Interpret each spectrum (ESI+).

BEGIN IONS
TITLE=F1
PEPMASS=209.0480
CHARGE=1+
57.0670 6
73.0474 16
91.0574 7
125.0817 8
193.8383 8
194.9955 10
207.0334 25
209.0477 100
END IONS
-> Likely siloxane background ion. It comes off at 0.1 min.

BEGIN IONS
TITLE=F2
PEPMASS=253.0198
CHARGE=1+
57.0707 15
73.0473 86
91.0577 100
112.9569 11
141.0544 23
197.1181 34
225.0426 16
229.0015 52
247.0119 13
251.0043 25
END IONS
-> Probably not a sample metabolite as such: iron adduct ion, FeC7H17O4S+. It comes off at 0.1 min.

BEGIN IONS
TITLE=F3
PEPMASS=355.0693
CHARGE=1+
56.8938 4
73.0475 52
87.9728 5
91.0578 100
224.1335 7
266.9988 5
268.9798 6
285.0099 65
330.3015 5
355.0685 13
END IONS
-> Likely siloxane background ion. It comes off at 0.1 min.

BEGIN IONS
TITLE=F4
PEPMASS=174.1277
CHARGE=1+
66.0815 3
88.0219 15
118.0648 8 C8H8N+
132.0808 18 C9H10N+
158.0960 5 C11H12N+
159.1048 5 C11H13N+•
167.0559 5
171.9213 5
174.1276 100 C12H16N+ (precursor)
END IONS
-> Tentatively 2,2,4-Trimethyl-1,2-dihydroquinoline, CC1=CC(C)(C)Nc2ccccc21 or a related isomer (C12H15N, [M+H]+). It comes off at 0.1 min.
Candidates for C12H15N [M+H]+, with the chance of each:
  0.41 2,2,4-Trimethyl-1,2-dihydroquinoline, CC1=CC(C)(C)Nc2ccccc21
  0.59 other

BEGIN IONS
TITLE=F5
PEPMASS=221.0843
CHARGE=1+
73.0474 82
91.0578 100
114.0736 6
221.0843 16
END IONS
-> Likely metal adduct ion. It comes off at 0.1 min.

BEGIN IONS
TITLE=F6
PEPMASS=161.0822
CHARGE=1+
52.0189 6 C3H2N+
54.0345 12 C3H4N+
66.0345 9 C4H4N+
67.0297 10 C3H3N2+
68.0501 44 C4H6N+
69.0452 10 C3H5N2+
79.0295 18 C4H3N2+
86.0843 3
91.0544 4
92.0498 8 C6H6N+
93.0452 72 C5H5N2+
94.0405 4 C4H4N3+
95.0607 18 C5H7N2+
96.0448 23
105.0707 8
107.0607 4 C6H7N2+
108.0557 7 C5H6N3+
111.0552 7
119.0608 20 C7H7N2+
119.0859 6
120.0559 78 C6H6N3+
121.0638 28 C6H7N3+•
133.0649 100
133.1015 5
134.0714 17 C7H8N3+
136.0504 4
137.0592 4
161.0821 94 C8H9N4+ (precursor)
END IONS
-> Ion formula C8H9N4+; adduct and structure open. It comes off at 0.2 min.

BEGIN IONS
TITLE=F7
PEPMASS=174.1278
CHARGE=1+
88.0220 15
118.0651 7 C8H8N+
122.8988 4
132.0808 19 C9H10N+
133.8950 3
145.0886 6 C10H11N+•
159.1042 10 C11H13N+•
167.0555 7
174.1278 100 C12H16N+ (precursor)
END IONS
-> [M+H]+ of C12H15N; probably 2,2,4-Trimethyl-1,2-dihydroquinoline, CC1=CC(C)(C)Nc2ccccc21 or a near isomer. It comes off at 0.2 min.
Candidates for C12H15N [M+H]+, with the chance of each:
  0.41 2,2,4-Trimethyl-1,2-dihydroquinoline, CC1=CC(C)(C)Nc2ccccc21
  0.59 other

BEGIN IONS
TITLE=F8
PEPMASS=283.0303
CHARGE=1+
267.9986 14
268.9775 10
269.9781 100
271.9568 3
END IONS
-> Likely inorganic or metal-containing ion. A better scan would help confirm this. It comes off at 0.2 min.

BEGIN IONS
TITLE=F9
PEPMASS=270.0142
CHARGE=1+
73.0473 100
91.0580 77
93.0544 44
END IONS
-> Likely siloxane background ion. It comes off at 0.2 min.

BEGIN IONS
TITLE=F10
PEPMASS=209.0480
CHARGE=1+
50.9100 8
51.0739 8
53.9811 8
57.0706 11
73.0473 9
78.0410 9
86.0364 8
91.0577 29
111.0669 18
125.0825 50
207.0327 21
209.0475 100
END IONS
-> Likely metal adduct ion. A better scan would help confirm this. It comes off at 0.2 min.

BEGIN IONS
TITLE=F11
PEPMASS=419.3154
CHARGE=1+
57.0706 42 C4H9+
71.0862 100 C5H11+
85.1017 37 C6H13+
103.8892 6
106.0510 6
116.9318 6
149.0233 79 C8H5O3+
159.0145 9
224.1397 8
269.2309 7
349.7686 7
END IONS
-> C26H43O4+; most likely C26H42O4 as [M+H]+. No structure assigned. Likely class: Benzene and substituted derivatives. It comes off at 0.3 min.
Candidates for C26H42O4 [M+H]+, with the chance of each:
  0.30 Diisononyl phthalate, CC(C)CCCCCCOC(=O)c1ccccc1C(=O)OCCCCCCC(C)C
  0.05 Bis(3,5,5-trimethylhexyl) phthalate, CC(CCOC(=O)c1ccccc1C(=O)OCCC(C)CC(C)(C)C)CC(C)(C)C
  0.03 bis(2,4-dimethylheptyl) benzene-1,2-dicarboxylate, CCCC(C)CC(C)COC(=O)c1ccccc1C(=O)OCC(C)CC(C)CCC
  0.62 other

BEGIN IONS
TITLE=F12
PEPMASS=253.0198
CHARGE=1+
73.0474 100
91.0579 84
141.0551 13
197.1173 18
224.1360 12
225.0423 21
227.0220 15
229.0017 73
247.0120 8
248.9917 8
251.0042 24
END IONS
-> Probably not a sample metabolite as such: iron adduct ion, FeC7H17O4S+. It comes off at 0.3 min.

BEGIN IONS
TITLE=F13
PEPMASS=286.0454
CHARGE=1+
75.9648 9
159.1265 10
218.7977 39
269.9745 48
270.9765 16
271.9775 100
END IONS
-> Likely inorganic or metal-containing ion. A better scan would help confirm this. It comes off at 0.3 min.

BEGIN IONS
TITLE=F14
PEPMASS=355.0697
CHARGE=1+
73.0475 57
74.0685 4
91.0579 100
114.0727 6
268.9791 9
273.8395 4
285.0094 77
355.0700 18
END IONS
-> Likely siloxane background ion. It comes off at 0.3 min.

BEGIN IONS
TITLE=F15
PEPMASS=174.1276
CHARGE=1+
75.0442 4
88.0219 16
118.0658 5 C8H8N+
132.0807 19 C9H10N+
159.1044 7 C11H13N+•
167.0556 8
168.1041 4
174.1278 100 C12H16N+ (precursor)
END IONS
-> Tentatively 2,2,4-Trimethyl-1,2-dihydroquinoline, CC1=CC(C)(C)Nc2ccccc21 or a related isomer (C12H15N, [M+H]+). It comes off at 0.3 min.
Candidates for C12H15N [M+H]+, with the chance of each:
  0.41 2,2,4-Trimethyl-1,2-dihydroquinoline, CC1=CC(C)(C)Nc2ccccc21
  0.59 other

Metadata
Source given for the study: environmental samples
MS platform: Q Exactive HF
Preparation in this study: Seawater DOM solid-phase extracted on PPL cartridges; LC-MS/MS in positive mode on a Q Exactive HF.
Extract: PPL solid-phase extraction
Setting: incubation experiment E1
Method: LC-MS/MS positive mode, Q Exactive HF
Material: seawater dissolved organic matter
Dataset: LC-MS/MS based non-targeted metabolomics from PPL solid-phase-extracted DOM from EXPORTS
Tags: DOM, LC-MS/MS
